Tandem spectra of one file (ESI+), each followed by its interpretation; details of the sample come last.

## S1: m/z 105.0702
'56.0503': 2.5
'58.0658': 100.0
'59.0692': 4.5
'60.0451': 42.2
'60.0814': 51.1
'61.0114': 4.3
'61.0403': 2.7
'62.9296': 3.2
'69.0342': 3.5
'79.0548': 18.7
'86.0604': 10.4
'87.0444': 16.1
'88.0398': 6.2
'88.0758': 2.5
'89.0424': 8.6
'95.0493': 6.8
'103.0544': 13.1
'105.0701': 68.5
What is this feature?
Composition C8H9+; not identified further. May be an in-source fragment. It comes off at 3.8 min.

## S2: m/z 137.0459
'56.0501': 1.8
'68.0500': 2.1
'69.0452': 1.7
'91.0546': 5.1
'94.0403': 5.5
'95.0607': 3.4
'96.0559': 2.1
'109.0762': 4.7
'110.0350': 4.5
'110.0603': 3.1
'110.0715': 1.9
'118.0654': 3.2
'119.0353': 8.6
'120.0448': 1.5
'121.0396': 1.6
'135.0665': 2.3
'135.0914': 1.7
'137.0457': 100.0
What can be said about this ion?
Ion C5H5N4O+, likely [M+H]+ of C5H4N4O; structure open. It comes off at 3.8 min.

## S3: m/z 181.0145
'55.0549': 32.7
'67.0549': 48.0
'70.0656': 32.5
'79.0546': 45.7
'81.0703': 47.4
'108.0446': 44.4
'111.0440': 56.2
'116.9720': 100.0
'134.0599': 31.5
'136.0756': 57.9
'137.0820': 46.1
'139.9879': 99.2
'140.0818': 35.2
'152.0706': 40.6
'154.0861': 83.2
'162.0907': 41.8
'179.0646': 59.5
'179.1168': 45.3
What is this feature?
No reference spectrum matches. No confident formula. It comes off at 3.6 min.

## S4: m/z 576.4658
'55.0549': 32.7 C4H7+
'57.0706': 77.6 C4H9+
'67.0548': 94.5 C5H7+
'69.0705': 37.9 C5H9+
'71.0861': 44.5 C5H11+
'79.0547': 22.8 C6H7+
'81.0704': 100.0 C6H9+
'83.0860': 26.6 C6H11+
'85.1016': 26.2 C6H13+
'91.0546': 12.7 C7H7+
'93.0702': 18.8 C7H9+
'95.0858': 86.1 C7H11+
'97.1015': 17.3 C7H13+
'105.0007': 29.5 C3H5O2S+
'109.1014': 33.3 C8H13+
'121.1012': 10.5 C9H13+
'123.1169': 15.5 C9H15+
'239.2366': 11.6 C16H31O+
Identity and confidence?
Ion C32H66NO5S+, likely [M+NH4]+ of C32H62O5S; structure open. Confidence 0.77. It comes off at 3.9 min.

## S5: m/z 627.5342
'55.0550': 27.3 C4H7+
'57.0706': 81.5 C4H9+
'67.0548': 72.4 C5H7+
'69.0705': 27.5 C5H9+
'71.0861': 48.2 C5H11+
'79.0547': 49.6 C6H7+
'81.0704': 54.4 C6H9+
'85.1016': 24.7 C6H13+
'91.0545': 82.3 C7H7+
'93.0702': 37.4 C7H9+
'95.0859': 66.5 C7H11+
'105.0701': 42.3 C8H9+
'109.1014': 21.0 C8H13+
'119.0858': 30.5 C9H11+
'133.1012': 16.7 C10H13+
'341.3044': 100.0
'342.3078': 19.0
'627.5333': 69.7 precursor
What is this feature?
Best ion formula, uncertain: C41H71O4+. Confidence 0.51. It comes off at 3.7 min.

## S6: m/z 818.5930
'60.0814': 5.3 C3H10N+
'71.0735': 2.7
'86.0968': 28.3 C5H12N+
'87.1001': 3.7
'98.9844': 3.2
'104.1073': 2.8
'124.9998': 21.9 C2H6O4P+
'184.0732': 100.0 C5H15NO4P+
'185.0768': 13.1
'186.0778': 3.4
What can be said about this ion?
A weak lead: PC 36:2;O2, C44H84NO10P, [M+H]+. Confidence 0.68. It comes off at 3.6 min.

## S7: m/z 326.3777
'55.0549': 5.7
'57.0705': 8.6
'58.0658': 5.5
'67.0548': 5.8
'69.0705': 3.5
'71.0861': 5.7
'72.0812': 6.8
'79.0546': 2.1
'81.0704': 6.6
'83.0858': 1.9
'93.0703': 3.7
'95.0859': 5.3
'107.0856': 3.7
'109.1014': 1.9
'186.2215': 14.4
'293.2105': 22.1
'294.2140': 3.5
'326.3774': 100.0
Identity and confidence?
Composition C22H48N+; not identified further. This scan alone may not settle the call. It comes off at 3.7 min.

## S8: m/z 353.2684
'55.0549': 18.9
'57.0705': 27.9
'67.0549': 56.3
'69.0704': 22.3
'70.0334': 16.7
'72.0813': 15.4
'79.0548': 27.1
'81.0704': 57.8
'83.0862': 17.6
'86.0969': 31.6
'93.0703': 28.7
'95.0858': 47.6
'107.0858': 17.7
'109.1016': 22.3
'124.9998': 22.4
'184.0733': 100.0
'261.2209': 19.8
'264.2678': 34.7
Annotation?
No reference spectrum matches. No confident formula. By mass alone: 109.1016 C8H13+, 107.0858 C8H11+, 95.0858 C7H11+, 93.0703 C7H9+, 86.0969 C5H12N+, 83.0862 C6H11+, 81.0704 C6H9+, 79.0548 C6H7+, 72.0813 C4H10N+, 69.0704 C5H9+, 67.0549 C5H7+. It comes off at 3.6 min.

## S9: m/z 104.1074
'56.0502': 3.2 C3H6N+ (loss of C2H8O)
'58.0658': 40.8 C3H8N+ (loss of C2H6O)
'59.0610': 3.5
'60.0451': 15.8 C2H6NO+ (loss of C3H8)
'60.0814': 24.0 C3H10N+ (loss of C2H4O)
'61.0402': 1.7
'69.0341': 2.1
'74.0969': 1.9 C4H12N+ (loss of CH2O)
'79.0547': 5.5
'85.0288': 8.2
'86.0322': 1.9
'86.0604': 4.9
'87.0445': 6.6
'95.0493': 2.5
'102.0553': 4.2
'102.0916': 5.6
'102.1281': 8.0
'104.1072': 100.0 precursor
Identity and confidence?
Best ion formula, uncertain: C5H14NO+. Confidence 0.83. It comes off at 3.9 min.

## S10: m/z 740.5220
'55.0550': 25.4 C4H7+
'57.0706': 48.7 C4H9+
'67.0548': 61.9 C5H7+
'69.0705': 26.2 C5H9+
'71.0861': 31.2 C5H11+
'79.0547': 35.4 C6H7+
'81.0704': 53.3 C6H9+
'91.0546': 52.0 C7H7+
'93.0703': 31.3 C7H9+
'95.0859': 52.5 C7H11+
'105.0701': 24.3 C8H9+
'109.1014': 21.8 C8H13+
'119.0856': 22.0 C9H11+
'184.0731': 24.1 C5H15NO4P+
'313.2730': 52.0
'599.5029': 100.0
'600.5061': 40.4
'601.5170': 47.9
Identity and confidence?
Composition C41H75NO8P+; not identified further. Class: Glycerophospholipids. Confidence 0.99. It comes off at 3.6 min.

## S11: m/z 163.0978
'54.0346': 24.4 C3H4N+
'81.0451': 22.9 C4H5N2+ (loss of C4H6N2)
'82.0529': 18.8
'83.0608': 25.7 C4H7N2+ (loss of C4H4N2)
'91.0545': 10.7
'95.0606': 10.3 C5H7N2+ (loss of C3H4N2)
'103.0393': 11.9
'105.0700': 11.5
'107.0605': 20.3 C6H7N2+ (loss of C2H4N2)
'121.0638': 10.9 C6H7N3+•
'122.0714': 44.0 C6H8N3+ (loss of C2H3N)
'123.0554': 26.8
'123.0796': 17.6 C6H9N3+•
'124.0871': 21.1 C6H10N3+ (loss of C2HN)
'136.0869': 14.4 C7H10N3+ (loss of HCN)
'140.0816': 8.6
'148.0869': 21.7
'163.0978': 100.0 precursor
Identity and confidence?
Best ion formula, uncertain: C8H11N4+. Confidence 0.80. It comes off at 3.8 min.

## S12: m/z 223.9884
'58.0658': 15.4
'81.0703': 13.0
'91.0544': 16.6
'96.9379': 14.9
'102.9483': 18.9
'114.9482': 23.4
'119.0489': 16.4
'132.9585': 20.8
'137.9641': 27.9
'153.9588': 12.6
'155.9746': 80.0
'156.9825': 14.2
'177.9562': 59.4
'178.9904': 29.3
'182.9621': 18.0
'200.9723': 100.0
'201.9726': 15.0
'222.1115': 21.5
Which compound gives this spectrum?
Likely inorganic or metal-containing ion. Confidence 0.80. It comes off at 3.7 min.

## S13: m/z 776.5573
'55.0549': 4.8 C4H7+
'57.0705': 5.6 C4H9+
'60.0815': 6.3 C3H10N+
'67.0548': 13.2 C5H7+
'69.0704': 5.4 C5H9+
'79.0547': 10.4 C6H7+
'81.0703': 11.0 C6H9+
'86.0968': 31.3 C5H12N+
'91.0546': 12.7 C7H7+
'93.0702': 9.4 C7H9+
'95.0858': 8.5 C7H11+
'98.9844': 4.7 H4O4P+
'105.0701': 6.8 C8H9+
'124.9998': 21.2 C2H6O4P+
'184.0732': 100.0 C5H15NO4P+
'185.0766': 7.6
'385.2729': 20.4 C18H42O6P+
'392.2916': 5.5
Annotation?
Best ion formula, uncertain: C45H79NO7P+. Class: Glycerophospholipids. Confidence 0.85. It comes off at 3.8 min.

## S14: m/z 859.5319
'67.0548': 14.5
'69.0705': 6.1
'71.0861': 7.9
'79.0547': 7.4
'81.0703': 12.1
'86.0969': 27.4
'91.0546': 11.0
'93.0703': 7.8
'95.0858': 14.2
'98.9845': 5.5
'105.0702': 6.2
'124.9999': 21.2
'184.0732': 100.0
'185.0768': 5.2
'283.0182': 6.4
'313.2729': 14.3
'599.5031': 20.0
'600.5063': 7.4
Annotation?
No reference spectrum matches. No confident formula. By mass alone: 105.0702 C8H9+, 95.0858 C7H11+, 93.0703 C7H9+, 91.0546 C7H7+, 86.0969 C5H12N+, 81.0703 C6H9+, 79.0547 C6H7+, 71.0861 C5H11+, 69.0705 C5H9+, 67.0548 C5H7+. It comes off at 3.8 min.

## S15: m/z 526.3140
'57.0342': 7.1 C3H5O+
'57.0706': 36.9 C4H9+
'60.0450': 14.3 C2H6NO+
'67.0549': 6.5 C5H7+
'71.0861': 21.4 C5H11+
'81.0703': 9.8 C6H9+
'85.1016': 12.7 C6H13+
'88.0397': 87.4 C3H6NO2+
'95.0858': 15.7 C7H11+
'98.9845': 43.3 H4O4P+
'106.0501': 38.9 C3H8NO3+
'109.1015': 8.6 C8H13+
'155.0102': 31.0 C3H8O5P+
'173.0209': 6.9 C3H10O6P+
'341.3043': 100.0
'342.3074': 23.6
'354.2995': 11.6
'421.2705': 24.8
What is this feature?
Composition C24H49NO9P+; not identified further. Class: Glycerophospholipids. Confidence 1.00. It comes off at 3.9 min.

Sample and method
Instrument: Q Exactive Plus
Method: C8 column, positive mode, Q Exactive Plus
Run type: pooled QC
Study: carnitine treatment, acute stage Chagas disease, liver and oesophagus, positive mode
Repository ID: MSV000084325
